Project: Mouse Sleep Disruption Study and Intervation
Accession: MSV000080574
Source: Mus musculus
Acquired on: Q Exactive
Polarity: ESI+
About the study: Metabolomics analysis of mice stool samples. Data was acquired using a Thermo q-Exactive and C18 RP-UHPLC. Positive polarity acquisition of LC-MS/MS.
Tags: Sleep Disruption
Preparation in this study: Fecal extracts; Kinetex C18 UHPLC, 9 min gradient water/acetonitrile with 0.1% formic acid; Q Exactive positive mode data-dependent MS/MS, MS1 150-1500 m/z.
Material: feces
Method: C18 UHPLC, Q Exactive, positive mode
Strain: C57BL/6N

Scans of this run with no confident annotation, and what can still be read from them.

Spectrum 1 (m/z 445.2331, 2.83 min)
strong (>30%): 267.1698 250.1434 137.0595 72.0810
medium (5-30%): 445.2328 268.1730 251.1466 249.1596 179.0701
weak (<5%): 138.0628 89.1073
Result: Tentatively JBIR-94, COc1cc(CCC(=O)NCCCCNC(=O)CCc2ccc(O)c(OC)c2)ccc1O (C24H32N2O6, [M+H]+). Likely class: Phenols.
Structure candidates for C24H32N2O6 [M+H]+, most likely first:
  JBIR-94, COc1cc(CCC(=O)NCCCCNC(=O)CCc2ccc(O)c(OC)c2)ccc1O: 0.70
  not listed: 0.30
Fragment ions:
  m/z 72.0810 C4H10N+
  m/z 137.0595 C8H9O2+
  m/z 179.0701 C10H11O3+
  m/z 249.1596 C14H21N2O2+
  m/z 250.1434 C14H20NO3+
  m/z 267.1698 C14H23N2O3+
  m/z 445.2328 C24H33N2O6+ (precursor)

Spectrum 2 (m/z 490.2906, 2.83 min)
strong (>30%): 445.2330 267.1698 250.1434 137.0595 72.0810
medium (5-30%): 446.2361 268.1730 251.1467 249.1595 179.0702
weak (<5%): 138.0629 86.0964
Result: Best ion formula, uncertain: C26H40N3O6+.
Fragment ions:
  m/z 72.0810 C4H10N+
  m/z 137.0595 C8H9O2+
  m/z 179.0702 C10H11O3+
  m/z 249.1595 C14H21N2O2+
  m/z 250.1434 C14H20NO3+
  m/z 267.1698 C14H23N2O3+
  m/z 445.2330 C24H33N2O6+ (C2H7N lost)

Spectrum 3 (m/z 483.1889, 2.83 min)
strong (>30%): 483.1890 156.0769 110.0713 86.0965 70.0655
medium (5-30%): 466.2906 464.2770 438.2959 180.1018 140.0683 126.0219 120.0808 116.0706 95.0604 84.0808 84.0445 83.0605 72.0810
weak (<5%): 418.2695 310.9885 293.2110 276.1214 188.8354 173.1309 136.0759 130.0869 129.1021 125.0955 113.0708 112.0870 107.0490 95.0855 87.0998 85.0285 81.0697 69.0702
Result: Best ion formula, uncertain: C24H32KN2O6+. This ion alone may not settle the call.

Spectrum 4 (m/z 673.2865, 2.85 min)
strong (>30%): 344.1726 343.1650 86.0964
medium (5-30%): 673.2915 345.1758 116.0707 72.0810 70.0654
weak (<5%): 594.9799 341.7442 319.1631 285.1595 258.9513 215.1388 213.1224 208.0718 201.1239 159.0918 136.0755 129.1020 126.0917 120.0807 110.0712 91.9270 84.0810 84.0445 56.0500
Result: Best ion formula, uncertain: C34H42N4NaO9+. This scan alone may not settle the call.
Fragment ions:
  m/z 70.0654 C4H8N+
  m/z 72.0810 C4H10N+
  m/z 84.0810 C5H10N+
  m/z 86.0964 C5H12N+
  m/z 110.0712 C5H8N3+
  m/z 116.0707 C5H10NO2+
  m/z 120.0807 C8H10N+
  m/z 344.1726 C20H23N3NaO+
  m/z 673.2915 C34H42N4NaO9+ (precursor)

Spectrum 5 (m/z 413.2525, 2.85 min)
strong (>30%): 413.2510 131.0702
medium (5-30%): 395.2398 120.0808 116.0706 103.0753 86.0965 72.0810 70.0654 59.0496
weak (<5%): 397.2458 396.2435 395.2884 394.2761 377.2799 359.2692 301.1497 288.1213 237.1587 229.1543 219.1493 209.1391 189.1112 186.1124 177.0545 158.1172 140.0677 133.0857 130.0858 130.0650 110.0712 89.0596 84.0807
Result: By mass alone: 120.0808 C8H10N+, 116.0706 C5H10NO2+, 89.0596 C4H9O2+, 86.0965 C5H12N+, 84.0807 C5H10N+, 72.0810 C4H10N+, 70.0654 C4H8N+, 59.0496 C3H7O+. No confident formula. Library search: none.

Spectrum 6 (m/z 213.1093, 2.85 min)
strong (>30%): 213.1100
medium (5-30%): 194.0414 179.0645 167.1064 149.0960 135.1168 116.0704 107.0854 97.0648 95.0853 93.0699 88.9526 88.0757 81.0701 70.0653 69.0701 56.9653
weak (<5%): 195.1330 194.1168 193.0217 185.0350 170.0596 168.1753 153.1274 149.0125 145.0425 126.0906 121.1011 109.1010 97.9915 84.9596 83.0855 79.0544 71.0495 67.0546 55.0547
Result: By mass alone: 88.0757 C4H10NO+, 83.0855 C6H11+, 71.0495 C4H7O+, 70.0653 C4H8N+, 69.0701 C5H9+, 55.0547 C4H7+. No confident formula. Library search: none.

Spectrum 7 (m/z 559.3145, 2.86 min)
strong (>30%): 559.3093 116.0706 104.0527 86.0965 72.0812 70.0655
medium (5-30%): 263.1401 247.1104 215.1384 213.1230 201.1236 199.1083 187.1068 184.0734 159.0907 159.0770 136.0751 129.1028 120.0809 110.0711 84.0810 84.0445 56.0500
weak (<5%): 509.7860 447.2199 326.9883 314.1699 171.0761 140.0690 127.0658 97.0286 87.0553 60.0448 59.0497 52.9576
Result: By mass alone: 129.1028 C6H13N2O+, 120.0809 C8H10N+, 116.0706 C5H10NO2+, 86.0965 C5H12N+, 84.0810 C5H10N+, 84.0445 C4H6NO+, 72.0812 C4H10N+, 70.0655 C4H8N+, 56.0500 C3H6N+. No confident formula. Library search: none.

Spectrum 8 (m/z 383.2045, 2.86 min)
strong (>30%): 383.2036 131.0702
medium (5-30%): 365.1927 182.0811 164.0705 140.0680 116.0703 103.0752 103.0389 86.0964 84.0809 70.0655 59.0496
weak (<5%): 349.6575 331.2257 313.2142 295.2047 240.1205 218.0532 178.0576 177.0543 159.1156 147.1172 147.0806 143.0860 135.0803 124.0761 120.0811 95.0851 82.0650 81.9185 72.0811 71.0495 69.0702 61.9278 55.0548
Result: Losses from the precursor: H2O to 365.1927. By mass alone: 116.0703 C5H10NO2+, 103.0389 C4H7O3+, 86.0964 C5H12N+, 84.0809 C5H10N+, 70.0655 C4H8N+, 59.0496 C3H7O+. No confident formula. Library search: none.

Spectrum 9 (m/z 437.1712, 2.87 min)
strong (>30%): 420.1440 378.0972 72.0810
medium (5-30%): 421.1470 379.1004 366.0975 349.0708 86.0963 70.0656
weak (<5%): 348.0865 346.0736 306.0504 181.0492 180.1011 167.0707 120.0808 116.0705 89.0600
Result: Best ion formula, uncertain: C24H25N2O6+.
Fragment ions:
  m/z 70.0656 C4H8N+
  m/z 72.0810 C4H10N+
  m/z 86.0963 C5H12N+
  m/z 120.0808 C8H10N+
  m/z 181.0492 C9H9O4+
  m/z 348.0865 C20H14NO5+ (C4H11NO lost)
  m/z 349.0708 C20H13O6+ (C4H12N2 lost)
  m/z 366.0975 C20H16NO6+ (C4H9N lost)
  m/z 378.0972 C21H16NO6+ (C3H9N lost)
  m/z 420.1440 C24H22NO6+ (NH3 lost)

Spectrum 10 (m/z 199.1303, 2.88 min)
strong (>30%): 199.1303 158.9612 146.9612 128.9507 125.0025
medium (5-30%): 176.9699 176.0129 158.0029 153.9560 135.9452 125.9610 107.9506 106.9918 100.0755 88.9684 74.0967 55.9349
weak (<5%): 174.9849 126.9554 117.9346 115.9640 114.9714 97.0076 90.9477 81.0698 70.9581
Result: Best ion formula, uncertain: C9H20NaO3+. This ion alone may not settle the call. Some main peaks are unassigned, so the spectrum may be mixed.

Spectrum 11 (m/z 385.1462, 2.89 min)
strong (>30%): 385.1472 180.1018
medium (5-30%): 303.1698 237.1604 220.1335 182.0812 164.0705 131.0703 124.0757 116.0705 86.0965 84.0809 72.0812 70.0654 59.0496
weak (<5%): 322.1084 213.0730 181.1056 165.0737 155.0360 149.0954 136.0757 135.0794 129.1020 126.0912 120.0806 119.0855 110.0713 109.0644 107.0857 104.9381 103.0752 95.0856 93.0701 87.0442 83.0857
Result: By mass alone: 120.0806 C8H10N+, 116.0705 C5H10NO2+, 107.0857 C8H11+, 87.0442 C4H7O2+, 86.0965 C5H12N+, 84.0809 C5H10N+, 72.0812 C4H10N+, 70.0654 C4H8N+, 59.0496 C3H7O+. No confident formula. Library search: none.

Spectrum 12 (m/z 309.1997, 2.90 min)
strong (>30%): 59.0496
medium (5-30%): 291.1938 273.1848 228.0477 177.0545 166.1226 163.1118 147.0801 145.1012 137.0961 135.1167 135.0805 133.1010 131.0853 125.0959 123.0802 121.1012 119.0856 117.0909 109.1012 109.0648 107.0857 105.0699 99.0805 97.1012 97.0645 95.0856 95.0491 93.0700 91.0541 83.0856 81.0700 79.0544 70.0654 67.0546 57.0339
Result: By mass alone: 145.1012 C11H13+, 135.1167 C10H15+, 133.1010 C10H13+, 131.0853 C10H11+, 121.1012 C9H13+, 119.0856 C9H11+, 109.1012 C8H13+, 107.0857 C8H11+, 105.0699 C8H9+, 97.1012 C7H13+, 95.0856 C7H11+, 93.0700 C7H9+, 91.0541 C7H7+, 83.0856 C6H11+, 81.0700 C6H9+, 79.0544 C6H7+, 70.0654 C4H8N+, 67.0546 C5H7+, 59.0496 C3H7O+, 57.0339 C3H5O+. No confident formula. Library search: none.

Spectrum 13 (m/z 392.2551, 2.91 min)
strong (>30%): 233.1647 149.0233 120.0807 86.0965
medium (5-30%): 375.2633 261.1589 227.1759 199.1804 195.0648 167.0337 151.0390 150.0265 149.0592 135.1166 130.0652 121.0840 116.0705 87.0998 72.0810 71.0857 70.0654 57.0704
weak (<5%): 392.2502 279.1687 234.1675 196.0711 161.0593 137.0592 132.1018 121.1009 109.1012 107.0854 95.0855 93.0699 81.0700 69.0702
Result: Tentatively Leu-Phe-Ile, CCC(C)C(NC(=O)C(Cc1ccccc1)NC(=O)C(N)CC(C)C)C(=O)O or a related isomer (C21H33N3O4, [M+H]+).
Structure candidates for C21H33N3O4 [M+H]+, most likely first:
  Ile-Phe-Ile, CCC(C)C(N)C(=O)NC(Cc1ccccc1)C(=O)NC(C(=O)O)C(C)CC: 0.09
  Leu-Phe-Ile, CCC(C)C(NC(=O)C(Cc1ccccc1)NC(=O)C(N)CC(C)C)C(=O)O: 0.07
  Leu-Phe-Leu, CC(C)CC(N)C(=O)NC(Cc1ccccc1)C(=O)NC(CC(C)C)C(=O)O: 0.05
  Ile-Phe-Leu, CCC(C)C(N)C(=O)NC(Cc1ccccc1)C(=O)NC(CC(C)C)C(=O)O: 0.03
  not listed: 0.76
Fragment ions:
  m/z 57.0704 C4H9+
  m/z 69.0702 C5H9+
  m/z 70.0654 C4H8N+
  m/z 71.0857 C5H11+
  m/z 72.0810 C4H10N+
  m/z 86.0965 C5H12N+
  m/z 93.0699 C7H9+
  m/z 95.0855 C7H11+
  m/z 109.1012 C8H13+
  m/z 116.0705 C5H10NO2+
  m/z 120.0807 C8H10N+
  m/z 121.1009 C9H13+
  m/z 130.0652 C9H8N+
  m/z 132.1018 C6H14NO2+
  m/z 135.1166 C10H15+
  m/z 137.0592 C8H9O2+
  m/z 149.0233 C8H5O3+
  m/z 149.0592 C9H9O2+
  m/z 151.0390 C8H7O3+
  m/z 167.0337 C8H7O4+
  m/z 195.0648 C10H11O4+
  m/z 199.1804 C11H23N2O+
  m/z 227.1759 C12H23N2O2+
  m/z 233.1647 C14H21N2O+
  m/z 261.1589 C15H21N2O2+
  m/z 279.1687 C15H23N2O3+
  m/z 392.2502 C21H34N3O4+ (precursor)

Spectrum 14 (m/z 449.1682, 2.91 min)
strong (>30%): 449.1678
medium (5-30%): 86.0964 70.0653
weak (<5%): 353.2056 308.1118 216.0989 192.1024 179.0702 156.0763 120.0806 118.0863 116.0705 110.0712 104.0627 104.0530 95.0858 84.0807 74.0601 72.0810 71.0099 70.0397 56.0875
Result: By mass alone: 156.0763 C6H10N3O2+, 120.0806 C8H10N+, 118.0863 C5H12NO2+, 116.0705 C5H10NO2+, 95.0858 C7H11+, 86.0964 C5H12N+, 84.0807 C5H10N+, 72.0810 C4H10N+, 70.0653 C4H8N+. No confident formula. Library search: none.

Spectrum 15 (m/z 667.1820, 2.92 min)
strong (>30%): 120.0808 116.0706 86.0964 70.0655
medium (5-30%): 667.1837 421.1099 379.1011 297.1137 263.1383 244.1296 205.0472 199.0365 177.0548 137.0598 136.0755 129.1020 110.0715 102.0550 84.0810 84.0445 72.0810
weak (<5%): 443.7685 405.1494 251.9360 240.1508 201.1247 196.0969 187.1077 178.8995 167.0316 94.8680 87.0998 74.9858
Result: By mass alone: 120.0808 C8H10N+, 116.0706 C5H10NO2+, 102.0550 C4H8NO2+, 86.0964 C5H12N+, 84.0810 C5H10N+, 84.0445 C4H6NO+, 72.0810 C4H10N+, 70.0655 C4H8N+. No confident formula. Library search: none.

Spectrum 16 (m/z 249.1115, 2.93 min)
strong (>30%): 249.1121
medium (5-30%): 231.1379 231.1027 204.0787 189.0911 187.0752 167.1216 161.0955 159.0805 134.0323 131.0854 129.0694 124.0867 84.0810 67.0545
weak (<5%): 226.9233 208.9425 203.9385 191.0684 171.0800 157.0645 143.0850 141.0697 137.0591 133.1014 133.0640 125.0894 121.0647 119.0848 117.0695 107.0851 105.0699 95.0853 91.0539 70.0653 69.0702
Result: Losses from the precursor: C2H4O2 to 189.0911, C5H8O4 to 117.0695. By mass alone: 143.0850 C11H11+, 141.0697 C11H9+, 133.1014 C10H13+, 131.0854 C10H11+, 129.0694 C10H9+, 119.0848 C9H11+, 117.0695 C9H9+, 107.0851 C8H11+, 105.0699 C8H9+, 95.0853 C7H11+, 91.0539 C7H7+, 84.0810 C5H10N+, 70.0653 C4H8N+, 69.0702 C5H9+, 67.0545 C5H7+. No confident formula. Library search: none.
